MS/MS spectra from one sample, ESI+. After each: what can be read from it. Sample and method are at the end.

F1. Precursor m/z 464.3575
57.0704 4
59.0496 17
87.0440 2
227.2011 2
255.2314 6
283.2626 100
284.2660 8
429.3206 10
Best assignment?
Ion C24H50NO7+, likely [M+NH4]+ of C24H46O7; structure open. This scan alone may not settle the call. Eluted at 7.9 min.
Annotated peaks: 57.0704: C4H9+; 59.0496: C3H7O+; 255.2314: C16H31O2+; 283.2626: C18H35O2+; 429.3206: C24H45O6+
Ranked candidates for C24H46O7 [M+NH4]+: 2-[2-[2-(2-hexadecanoyloxyethoxy)ethoxy]ethoxy]acetic acid, CCCCCCCCCCCCCCCC(=O)OCCOCCOCCOCC(=O)O 0.28; CCCCCCCCCCCCCCCC(=O)OCCOCC(O)C1OCC(O)C1O 0.11; not listed 0.61

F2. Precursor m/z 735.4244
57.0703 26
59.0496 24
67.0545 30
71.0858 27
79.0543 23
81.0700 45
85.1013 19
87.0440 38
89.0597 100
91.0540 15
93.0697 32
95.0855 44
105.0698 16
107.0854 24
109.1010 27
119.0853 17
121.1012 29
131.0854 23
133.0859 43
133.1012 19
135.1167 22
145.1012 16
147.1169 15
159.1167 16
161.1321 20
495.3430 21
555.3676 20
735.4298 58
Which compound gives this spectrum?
Small ions: 161.1321 C12H17+, 159.1167 C12H15+, 147.1169 C11H15+, 145.1012 C11H13+, 135.1167 C10H15+, 131.0854 C10H11+, 121.1012 C9H13+, 119.0853 C9H11+, 109.1010 C8H13+, 107.0854 C8H11+, 105.0698 C8H9+, 95.0855 C7H11+, 93.0697 C7H9+, 91.0540 C7H7+, 89.0597 C4H9O2+, 87.0440 C4H7O2+, 85.1013 C6H13+, 81.0700 C6H9+, 79.0543 C6H7+, 71.0858 C5H11+, 67.0545 C5H7+, 59.0496 C3H7O+, 57.0703 C4H9+. No confident formula. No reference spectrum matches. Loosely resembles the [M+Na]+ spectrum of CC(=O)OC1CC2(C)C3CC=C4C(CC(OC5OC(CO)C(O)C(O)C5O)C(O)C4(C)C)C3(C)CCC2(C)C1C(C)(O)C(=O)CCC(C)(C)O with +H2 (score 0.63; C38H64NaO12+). Eluted at 8.0 min.

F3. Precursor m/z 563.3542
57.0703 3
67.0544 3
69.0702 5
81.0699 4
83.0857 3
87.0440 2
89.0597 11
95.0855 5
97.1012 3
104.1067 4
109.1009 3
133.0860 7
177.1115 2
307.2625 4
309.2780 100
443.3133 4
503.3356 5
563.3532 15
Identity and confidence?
Best ion formula, uncertain: C30H52NaO8+. This scan alone may not settle the call. Eluted at 8.0 min.
Annotated peaks: 69.0702: C5H9+; 81.0699: C6H9+; 95.0855: C7H11+; 309.2780: C20H37O2+; 443.3133: C26H44NaO4+; 563.3532: precursor

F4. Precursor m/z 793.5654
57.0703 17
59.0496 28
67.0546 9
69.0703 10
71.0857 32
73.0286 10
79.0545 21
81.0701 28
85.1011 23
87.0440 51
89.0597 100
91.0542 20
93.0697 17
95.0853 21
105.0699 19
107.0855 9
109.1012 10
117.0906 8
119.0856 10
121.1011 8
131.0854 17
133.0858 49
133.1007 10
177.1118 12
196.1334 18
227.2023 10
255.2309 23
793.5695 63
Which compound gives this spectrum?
Small ions: 131.0854 C10H11+, 121.1011 C9H13+, 119.0856 C9H11+, 109.1012 C8H13+, 107.0855 C8H11+, 105.0699 C8H9+, 95.0853 C7H11+, 93.0697 C7H9+, 91.0542 C7H7+, 89.0597 C4H9O2+, 87.0440 C4H7O2+, 85.1011 C6H13+, 81.0701 C6H9+, 79.0545 C6H7+, 73.0286 C3H5O2+, 71.0857 C5H11+, 69.0703 C5H9+, 67.0546 C5H7+, 59.0496 C3H7O+, 57.0703 C4H9+. No confident formula. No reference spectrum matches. Eluted at 8.2 min.

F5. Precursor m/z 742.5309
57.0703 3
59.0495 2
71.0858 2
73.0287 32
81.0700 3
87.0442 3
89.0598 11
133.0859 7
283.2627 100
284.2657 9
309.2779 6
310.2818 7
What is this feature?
Best ion formula, uncertain: C37H76NO13+. Eluted at 8.2 min.
Annotated peaks: 73.0287: C3H5O2+; 89.0598: C4H9O2+; 283.2627: C18H35O2+; 309.2779: C20H37O2+

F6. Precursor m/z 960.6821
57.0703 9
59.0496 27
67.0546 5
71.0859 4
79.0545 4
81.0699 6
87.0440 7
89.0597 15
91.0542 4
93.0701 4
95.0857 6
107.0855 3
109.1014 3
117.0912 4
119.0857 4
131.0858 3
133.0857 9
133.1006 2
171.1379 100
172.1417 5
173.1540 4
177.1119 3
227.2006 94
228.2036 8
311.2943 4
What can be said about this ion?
Small ions: 171.1379 C10H19O2+, 95.0857 C7H11+, 89.0597 C4H9O2+, 87.0440 C4H7O2+, 81.0699 C6H9+, 59.0496 C3H7O+, 57.0703 C4H9+. No confident formula. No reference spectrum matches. Eluted at 8.3 min.

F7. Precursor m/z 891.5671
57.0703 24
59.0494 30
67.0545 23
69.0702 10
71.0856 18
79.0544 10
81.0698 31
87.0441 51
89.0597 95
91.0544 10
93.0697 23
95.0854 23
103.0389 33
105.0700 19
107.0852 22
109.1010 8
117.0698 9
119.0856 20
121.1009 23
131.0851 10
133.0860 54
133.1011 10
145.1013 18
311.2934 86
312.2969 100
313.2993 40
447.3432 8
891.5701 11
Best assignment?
Small ions: 145.1013 C11H13+, 131.0851 C10H11+, 121.1009 C9H13+, 119.0856 C9H11+, 117.0698 C9H9+, 109.1010 C8H13+, 107.0852 C8H11+, 105.0700 C8H9+, 103.0389 C4H7O3+, 95.0854 C7H11+, 93.0697 C7H9+, 91.0544 C7H7+, 89.0597 C4H9O2+, 87.0441 C4H7O2+, 81.0698 C6H9+, 79.0544 C6H7+, 71.0856 C5H11+, 69.0702 C5H9+, 67.0545 C5H7+, 59.0494 C3H7O+, 57.0703 C4H9+. No confident formula. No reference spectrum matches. Eluted at 8.3 min.

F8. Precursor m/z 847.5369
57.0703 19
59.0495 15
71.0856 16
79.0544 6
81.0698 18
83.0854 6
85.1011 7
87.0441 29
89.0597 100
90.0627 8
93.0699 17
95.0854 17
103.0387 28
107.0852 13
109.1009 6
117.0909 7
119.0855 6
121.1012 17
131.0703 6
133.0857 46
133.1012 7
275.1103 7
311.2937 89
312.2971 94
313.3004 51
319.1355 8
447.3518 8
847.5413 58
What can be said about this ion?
Small ions: 131.0703 C6H11O3+, 121.1012 C9H13+, 119.0855 C9H11+, 117.0909 C6H13O2+, 109.1009 C8H13+, 107.0852 C8H11+, 103.0387 C4H7O3+, 95.0854 C7H11+, 93.0699 C7H9+, 89.0597 C4H9O2+, 87.0441 C4H7O2+, 85.1011 C6H13+, 83.0854 C6H11+, 81.0698 C6H9+, 79.0544 C6H7+, 71.0856 C5H11+, 59.0495 C3H7O+, 57.0703 C4H9+. No confident formula. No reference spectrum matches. Eluted at 8.3 min.

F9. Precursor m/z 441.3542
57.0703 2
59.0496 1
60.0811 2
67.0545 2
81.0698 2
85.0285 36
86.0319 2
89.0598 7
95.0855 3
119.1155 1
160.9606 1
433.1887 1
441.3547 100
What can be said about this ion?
Tentatively 2-[2-[2-(2-hexadecoxyethoxy)ethoxy]ethoxy]ethanol, CCCCCCCCCCCCCCCCOCCOCCOCCOCCO or a related isomer (C24H50O5, [M+Na]+). Another ion of the same compound would help confirm this. Eluted at 8.4 min.
Annotated peaks: 57.0703: C4H9+; 67.0545: C5H7+; 81.0698: C6H9+; 85.0285: C4H5O2+; 95.0855: C7H11+; 441.3547: precursor

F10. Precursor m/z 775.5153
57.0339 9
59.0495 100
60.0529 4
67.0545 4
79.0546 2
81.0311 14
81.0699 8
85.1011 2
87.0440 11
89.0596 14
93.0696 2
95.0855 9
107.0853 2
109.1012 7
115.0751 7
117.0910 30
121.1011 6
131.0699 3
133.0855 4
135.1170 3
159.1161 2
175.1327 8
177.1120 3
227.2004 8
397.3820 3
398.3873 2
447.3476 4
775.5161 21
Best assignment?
Small ions: 121.1011 C9H13+, 117.0910 C6H13O2+, 115.0751 C6H11O2+, 109.1012 C8H13+, 95.0855 C7H11+, 89.0596 C4H9O2+, 87.0440 C4H7O2+, 81.0699 C6H9+, 59.0495 C3H7O+, 57.0339 C3H5O+. No confident formula. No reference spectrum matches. Eluted at 8.7 min.

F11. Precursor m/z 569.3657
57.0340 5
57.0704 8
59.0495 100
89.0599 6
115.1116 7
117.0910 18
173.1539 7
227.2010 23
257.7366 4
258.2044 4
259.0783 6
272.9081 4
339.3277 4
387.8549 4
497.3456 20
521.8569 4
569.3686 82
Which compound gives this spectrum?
Small ions: 173.1539 C10H21O2+, 117.0910 C6H13O2+, 115.1116 C7H15O+, 89.0599 C4H9O2+, 59.0495 C3H7O+, 57.0704 C4H9+. Candidate ion formulas, none certain: C29H54NaO9+ (77% of fragment height); C31H53O9+ (72% of fragment height). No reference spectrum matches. Eluted at 8.8 min.

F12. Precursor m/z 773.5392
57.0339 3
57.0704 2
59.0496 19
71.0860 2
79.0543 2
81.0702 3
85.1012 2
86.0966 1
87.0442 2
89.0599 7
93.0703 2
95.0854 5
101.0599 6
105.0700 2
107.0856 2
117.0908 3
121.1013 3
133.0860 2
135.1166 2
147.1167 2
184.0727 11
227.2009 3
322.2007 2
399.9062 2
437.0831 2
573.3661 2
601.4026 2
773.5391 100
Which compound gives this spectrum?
Small ions: 147.1167 C11H15+, 135.1166 C10H15+, 121.1013 C9H13+, 117.0908 C6H13O2+, 107.0856 C8H11+, 105.0700 C8H9+, 101.0599 C5H9O2+, 95.0854 C7H11+, 93.0703 C7H9+, 89.0599 C4H9O2+, 87.0442 C4H7O2+, 86.0966 C5H12N+, 85.1012 C6H13+, 81.0702 C6H9+, 79.0543 C6H7+, 71.0860 C5H11+, 59.0496 C3H7O+, 57.0704 C4H9+, 57.0339 C3H5O+. No confident formula. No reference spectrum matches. Eluted at 8.9 min.

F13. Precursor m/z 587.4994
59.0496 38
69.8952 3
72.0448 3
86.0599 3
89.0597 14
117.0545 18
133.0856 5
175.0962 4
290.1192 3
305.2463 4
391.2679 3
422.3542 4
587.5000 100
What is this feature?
Small ions: 117.0545 C5H9O3+, 89.0597 C4H9O2+, 86.0599 C4H8NO+, 72.0448 C3H6NO+, 59.0496 C3H7O+. No confident formula. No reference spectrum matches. Eluted at 8.9 min.

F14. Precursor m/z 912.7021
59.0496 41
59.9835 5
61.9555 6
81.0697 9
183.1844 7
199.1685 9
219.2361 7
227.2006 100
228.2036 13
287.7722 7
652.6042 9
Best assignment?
Small ions: 81.0697 C6H9+, 59.0496 C3H7O+. No confident formula. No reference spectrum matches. Eluted at 9.2 min.

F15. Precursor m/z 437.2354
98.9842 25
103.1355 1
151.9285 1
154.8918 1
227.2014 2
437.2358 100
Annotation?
Likely Nonaethylene glycol, OCCOCCOCCOCCOCCOCCOCCOCCOCCO (C18H38O10, [M+Na]+). Likely class: Organooxygen compounds. Another ion of the same compound would help confirm this. Eluted at 9.4 min.
Annotated peaks: 227.2014: C14H27O2+; 437.2358: precursor

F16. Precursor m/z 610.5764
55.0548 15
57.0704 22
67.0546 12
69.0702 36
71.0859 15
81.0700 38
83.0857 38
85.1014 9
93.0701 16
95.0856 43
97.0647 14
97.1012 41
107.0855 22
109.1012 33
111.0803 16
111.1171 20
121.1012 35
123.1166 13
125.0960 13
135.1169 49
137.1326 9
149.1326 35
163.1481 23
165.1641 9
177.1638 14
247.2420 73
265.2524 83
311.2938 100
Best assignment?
Tentatively 2-[(Z)-octadec-9-enoyl]oxyethyl octadecanoate, CCCCCCCCC=CCCCCCCCC(=O)OCCOC(=O)CCCCCCCCCCCCCCCCC or a related isomer (C38H72O4, [M+NH4]+). Likely class: Fatty Acyls. Eluted at 9.4 min.
Annotated peaks: 55.0548: C4H7+; 57.0704: C4H9+; 67.0546: C5H7+; 69.0702: C5H9+; 71.0859: C5H11+; 81.0700: C6H9+; 83.0857: C6H11+; 85.1014: C6H13+; 93.0701: C7H9+; 95.0856: C7H11+; 97.0647: C6H9O+; 97.1012: C7H13+; 107.0855: C8H11+; 109.1012: C8H13+; 111.0803: C7H11O+; 111.1171: C8H15+; 121.1012: C9H13+; 123.1166: C9H15+; 125.0960: C8H13O+; 135.1169: C10H15+; 137.1326: C10H17+; 149.1326: C11H17+; 163.1481: C12H19+; 165.1641: C12H21+; 177.1638: C13H21+; 247.2420: C18H31+; 265.2524: C18H33O+; 311.2938: C20H39O2+

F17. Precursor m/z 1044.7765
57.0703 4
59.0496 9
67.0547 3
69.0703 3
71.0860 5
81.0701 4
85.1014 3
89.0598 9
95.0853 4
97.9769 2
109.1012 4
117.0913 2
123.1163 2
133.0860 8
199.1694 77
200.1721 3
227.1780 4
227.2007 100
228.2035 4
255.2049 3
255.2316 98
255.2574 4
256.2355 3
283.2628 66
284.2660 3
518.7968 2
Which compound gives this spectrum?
Small ions: 89.0598 C4H9O2+, 59.0496 C3H7O+. No confident formula. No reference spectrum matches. Eluted at 9.4 min.

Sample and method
Species: Homo sapiens
Instrument: Q Exactive
Study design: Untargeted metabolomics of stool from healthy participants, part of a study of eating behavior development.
Method: C18 RP-UHPLC, Q Exactive, positive mode
Extract: ethanol-water (9:1)
Clinical group: healthy
Material: stool
Project: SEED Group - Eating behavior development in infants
Keywords: Metabolomics
